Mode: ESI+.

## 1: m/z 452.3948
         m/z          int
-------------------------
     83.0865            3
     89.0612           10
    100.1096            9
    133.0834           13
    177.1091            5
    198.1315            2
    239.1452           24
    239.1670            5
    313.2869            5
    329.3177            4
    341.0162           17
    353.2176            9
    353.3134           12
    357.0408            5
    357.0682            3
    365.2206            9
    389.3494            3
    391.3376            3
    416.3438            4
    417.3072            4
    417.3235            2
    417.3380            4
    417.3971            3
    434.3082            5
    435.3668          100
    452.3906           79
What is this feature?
Mass differences fit NH3 to 435.3668. No confident formula. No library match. RT 156 s.

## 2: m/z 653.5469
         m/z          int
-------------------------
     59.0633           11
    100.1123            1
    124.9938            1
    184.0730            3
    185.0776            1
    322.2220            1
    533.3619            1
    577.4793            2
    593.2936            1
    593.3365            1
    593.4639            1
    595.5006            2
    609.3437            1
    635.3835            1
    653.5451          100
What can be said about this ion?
Composition C38H73N2O6+; not identified further. This ion alone may not settle the call. RT 157 s.

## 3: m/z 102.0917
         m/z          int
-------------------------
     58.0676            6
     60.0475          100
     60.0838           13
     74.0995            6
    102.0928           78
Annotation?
Best ion formula, uncertain: C5H12NO+. RT 157 s.

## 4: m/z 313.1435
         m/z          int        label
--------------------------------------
     65.0410            2
     84.0827            3
     91.0549           88      C7H7+
    100.1198            3
    121.0303            5
    149.0232          100    C8H5O3+
    205.0877           25
    214.1148            6
    239.0710            9  C15H11O3+
    295.3030           22
    296.1617            5
    296.1701            9
    296.2236            3
    313.1445           40 C19H21O4+ precursor
What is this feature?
[M+H]+ of C19H20O4; probably Benzyl butyl phthalate, CCCCOC(=O)c1ccccc1C(=O)OCc1ccccc1 or a near isomer. A better scan would help confirm this. (p = 0.79). RT 158 s.
Ranked candidates for C19H20O4 [M+H]+: 79% Benzyl butyl phthalate, CCCCOC(=O)c1ccccc1C(=O)OCc1ccccc1 | 21% other

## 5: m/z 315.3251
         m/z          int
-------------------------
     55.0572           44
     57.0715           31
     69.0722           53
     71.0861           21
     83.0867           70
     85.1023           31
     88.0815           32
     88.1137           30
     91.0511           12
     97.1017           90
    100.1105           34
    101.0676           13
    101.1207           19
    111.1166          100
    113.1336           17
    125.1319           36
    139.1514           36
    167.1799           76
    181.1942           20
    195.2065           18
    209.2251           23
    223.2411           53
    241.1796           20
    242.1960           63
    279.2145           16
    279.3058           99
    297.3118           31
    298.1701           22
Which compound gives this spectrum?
Best ion formula, uncertain: C20H43O2+. A better scan would help confirm this. RT 158 s.

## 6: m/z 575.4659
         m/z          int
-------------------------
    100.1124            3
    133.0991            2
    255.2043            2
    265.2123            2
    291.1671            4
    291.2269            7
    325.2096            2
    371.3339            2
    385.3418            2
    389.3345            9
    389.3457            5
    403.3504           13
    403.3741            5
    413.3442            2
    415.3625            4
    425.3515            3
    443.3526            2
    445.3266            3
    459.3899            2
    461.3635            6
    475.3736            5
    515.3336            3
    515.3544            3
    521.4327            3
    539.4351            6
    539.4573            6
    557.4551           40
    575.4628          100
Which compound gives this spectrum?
Best ion formula, uncertain: C36H63O5+. RT 159 s.

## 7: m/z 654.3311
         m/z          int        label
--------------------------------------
    393.0876            2
    525.1805            9 C25H35O8P2+
    581.2430           42 C29H43O8P2+
    637.3069          100 C33H51O8P2+
    654.3322           21 C33H54NO8P2+ precursor
Best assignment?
Best ion formula, uncertain: C33H54NO8P2+. (p = 0.51). RT 159 s.
Ranked candidates for C33H50O8P2 [M+NH4]+: 38% CC(C)(C)c1ccc(OP2(=O)OCC3(CO2)COP(=O)(Oc2ccc(C(C)(C)C)cc2C(C)(C)C)OC3)c(C(C)(C)C)c1 | 62% other

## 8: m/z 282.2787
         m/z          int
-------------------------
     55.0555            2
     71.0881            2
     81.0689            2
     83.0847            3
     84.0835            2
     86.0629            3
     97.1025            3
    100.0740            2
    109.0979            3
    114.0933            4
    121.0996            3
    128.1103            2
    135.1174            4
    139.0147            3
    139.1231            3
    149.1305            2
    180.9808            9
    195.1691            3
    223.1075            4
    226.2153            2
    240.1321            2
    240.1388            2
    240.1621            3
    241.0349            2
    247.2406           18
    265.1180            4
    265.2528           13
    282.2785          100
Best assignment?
Composition C18H36NO+; not identified further. RT 160 s.

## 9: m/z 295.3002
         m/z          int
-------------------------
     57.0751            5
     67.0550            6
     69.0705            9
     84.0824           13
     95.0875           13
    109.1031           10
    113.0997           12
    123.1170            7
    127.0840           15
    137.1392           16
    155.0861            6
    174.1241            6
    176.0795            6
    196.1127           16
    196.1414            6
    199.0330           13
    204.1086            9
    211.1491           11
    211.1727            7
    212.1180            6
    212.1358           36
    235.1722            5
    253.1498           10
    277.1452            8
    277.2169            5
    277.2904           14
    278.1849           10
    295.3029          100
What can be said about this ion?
Mass differences fit H2O to 277.2904. Small ions: 123.1170 C9H15+, 69.0705 C5H9+, 67.0550 C5H7+. No confident formula. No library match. RT 161 s.

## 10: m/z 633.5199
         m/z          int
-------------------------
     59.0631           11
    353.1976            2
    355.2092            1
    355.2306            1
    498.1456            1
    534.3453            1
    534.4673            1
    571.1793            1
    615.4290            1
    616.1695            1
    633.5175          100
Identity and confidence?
Best ion formula, uncertain: C38H69N2O5+. This ion alone may not settle the call. RT 162 s.

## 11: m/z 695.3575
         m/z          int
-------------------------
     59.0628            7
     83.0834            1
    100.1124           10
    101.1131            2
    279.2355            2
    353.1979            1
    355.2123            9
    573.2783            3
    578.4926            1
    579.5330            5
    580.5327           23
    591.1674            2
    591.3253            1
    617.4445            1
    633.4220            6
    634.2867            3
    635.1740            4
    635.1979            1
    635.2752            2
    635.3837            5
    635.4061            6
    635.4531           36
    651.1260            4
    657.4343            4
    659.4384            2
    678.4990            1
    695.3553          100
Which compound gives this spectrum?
Best ion formula, uncertain: C35H57N2O8P2+. This ion alone may not settle the call. RT 162 s.

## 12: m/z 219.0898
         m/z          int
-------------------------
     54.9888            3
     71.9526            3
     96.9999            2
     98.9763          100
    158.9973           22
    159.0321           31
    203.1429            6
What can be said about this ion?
Reads as metal adduct ion. (p = 0.71). RT 163 s.

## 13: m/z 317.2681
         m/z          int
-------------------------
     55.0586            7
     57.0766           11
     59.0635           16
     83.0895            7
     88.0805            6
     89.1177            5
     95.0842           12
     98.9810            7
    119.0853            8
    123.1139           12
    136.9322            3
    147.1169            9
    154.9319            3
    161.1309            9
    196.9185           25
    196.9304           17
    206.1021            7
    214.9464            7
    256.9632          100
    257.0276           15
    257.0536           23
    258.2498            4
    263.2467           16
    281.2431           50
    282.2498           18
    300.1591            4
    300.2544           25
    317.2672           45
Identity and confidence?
Best ion formula, uncertain: C18H37O4+. A better scan would help confirm this. Much of the strong signal is not assigned to this ion. RT 163 s.

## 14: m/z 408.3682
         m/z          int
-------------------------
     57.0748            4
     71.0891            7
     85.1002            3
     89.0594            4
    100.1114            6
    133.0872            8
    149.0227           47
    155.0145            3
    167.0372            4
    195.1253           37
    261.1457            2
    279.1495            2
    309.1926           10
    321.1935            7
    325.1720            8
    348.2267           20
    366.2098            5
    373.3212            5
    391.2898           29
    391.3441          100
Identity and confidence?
Likely formula C22H46O5 ([M+NH4]+, ion C22H50NO5+). RT 163 s.

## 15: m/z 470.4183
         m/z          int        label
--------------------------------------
     57.0731            7
     83.0876            4
     88.1200           13
    100.1124           49    C6H14N+
    167.1439            4   C11H19O+
    179.1026            5
    299.2513            9
    305.2877            9
    309.2065           10
    309.2160           11
    371.1931            5
    371.3018           45
    393.2490           11
    399.3432            5
    405.3720            8  C27H49O2+
    407.3848           38
    417.3594           38
    417.3784           83
    435.3657            9
    435.3851           50  C28H51O3+
    435.4009           20
    453.3858           23
    453.4020            9
    470.4236          100 C28H56NO4+ precursor
Best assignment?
Best ion formula, uncertain: C28H56NO4+. (p = 0.76). RT 163 s.

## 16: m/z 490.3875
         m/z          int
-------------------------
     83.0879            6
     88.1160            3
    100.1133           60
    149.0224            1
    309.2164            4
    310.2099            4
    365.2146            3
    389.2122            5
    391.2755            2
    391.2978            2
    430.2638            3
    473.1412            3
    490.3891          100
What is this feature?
Composition C30H52NO4+; not identified further. A better scan would help confirm this. RT 163 s.

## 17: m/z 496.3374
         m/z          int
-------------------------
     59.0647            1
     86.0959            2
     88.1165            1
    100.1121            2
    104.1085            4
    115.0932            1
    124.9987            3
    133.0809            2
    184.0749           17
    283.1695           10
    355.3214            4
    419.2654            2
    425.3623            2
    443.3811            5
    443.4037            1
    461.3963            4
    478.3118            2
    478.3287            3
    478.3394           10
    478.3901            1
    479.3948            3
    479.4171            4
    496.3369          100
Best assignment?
Composition C24H51NO7P+; not identified further. RT 164 s.

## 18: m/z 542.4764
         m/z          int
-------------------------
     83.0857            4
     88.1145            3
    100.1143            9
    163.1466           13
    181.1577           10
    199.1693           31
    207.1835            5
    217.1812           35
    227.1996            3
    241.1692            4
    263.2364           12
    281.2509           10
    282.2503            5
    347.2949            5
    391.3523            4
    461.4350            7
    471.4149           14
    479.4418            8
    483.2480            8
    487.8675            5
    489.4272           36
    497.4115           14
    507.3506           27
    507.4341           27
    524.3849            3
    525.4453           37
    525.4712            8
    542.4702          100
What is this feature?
Small ions: 83.0857 C6H11+. No confident formula. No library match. RT 164 s.

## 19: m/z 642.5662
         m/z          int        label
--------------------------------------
     85.1022            1     C6H13+
     97.1013            1     C7H13+
    133.0916            2
    165.1267            1   C11H17O+
    177.1689            1
    179.1397            2
    245.2251            4    C18H29+
    263.2354            7   C18H31O+
    281.2487           18  C18H33O2+
    299.2572            7  C18H35O3+
    317.2684           17  C18H37O4+
    326.3094            1
    343.3286            1
    361.2367            4
    362.2418            4
    415.2670            1
    501.2819            1
    522.3787            2
    560.3777            1
    561.4667            1
    561.4951            1
    579.4964            4  C36H67O5+
    579.5226            1
    597.5099            1  C36H69O6+
    624.4498            1
    625.4532            2
    625.4811            6
    642.5635          100 C38H76NO6+ precursor
What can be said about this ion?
Best ion formula, uncertain: C38H76NO6+. (p = 0.62). RT 165 s.
Ranked candidates for C38H72O6 [M+NH4]+: 7% 4,7-di(decanoyloxy)octyl decanoate, CCCCCCCCCC(=O)OCCCC(CCC(C)OC(=O)CCCCCCCCC)OC(=O)CCCCCCCCC | 4% octyl 9,10-di(hexanoyloxy)octadecanoate, CCCCCCCCOC(=O)CCCCCCCC(OC(=O)CCCCC)C(CCCCCCCC)OC(=O)CCCCC | 89% other

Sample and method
Run type: pooled QC
Method: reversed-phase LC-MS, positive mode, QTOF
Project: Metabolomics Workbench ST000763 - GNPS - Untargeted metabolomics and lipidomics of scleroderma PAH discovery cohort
